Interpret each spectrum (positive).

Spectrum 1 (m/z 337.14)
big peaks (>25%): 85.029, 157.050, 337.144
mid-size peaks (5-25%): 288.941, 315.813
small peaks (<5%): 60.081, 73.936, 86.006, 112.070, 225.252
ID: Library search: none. Formula: undetermined. Low-mass fragments fit 157.050 C7H9O4+, 85.029 C4H5O2+. Possible markers: 85.029 (the acylcarnitine marker). RT 11.8 min.

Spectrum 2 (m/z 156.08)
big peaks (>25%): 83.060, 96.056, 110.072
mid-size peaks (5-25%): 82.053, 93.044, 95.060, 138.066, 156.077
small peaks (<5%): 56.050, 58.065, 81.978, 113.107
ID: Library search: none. Formula: undetermined. RT 11.8 min.

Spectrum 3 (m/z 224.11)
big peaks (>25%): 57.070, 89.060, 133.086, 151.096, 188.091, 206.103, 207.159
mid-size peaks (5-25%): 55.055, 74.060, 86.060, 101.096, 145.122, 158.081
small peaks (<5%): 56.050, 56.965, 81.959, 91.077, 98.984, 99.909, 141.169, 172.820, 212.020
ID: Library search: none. Formula: undetermined. Low-mass fragments fit 86.060 C4H8NO+, 74.060 C3H8NO+, 57.070 C4H9+, 55.055 C4H7+. RT 11.8 min.

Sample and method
Sample origin: Homo sapiens
Acquired on: Q Exactive
Preparation in this study: Urine (5 uL) extracted in chloroform/methanol/water (1:3:1) at 4 C, centrifuged; pHILIC (ZIC-pHILIC) LC, Q Exactive Orbitrap, positive mode Top5/Top10 MS/MS.
Method: pHILIC, Q Exactive, positive mode MS/MS
Clinical group: resistant hypertension patients
Smoking: NonSmoker
Material: urine
Extract: chloroform/methanol/water (1:3:1)
Project: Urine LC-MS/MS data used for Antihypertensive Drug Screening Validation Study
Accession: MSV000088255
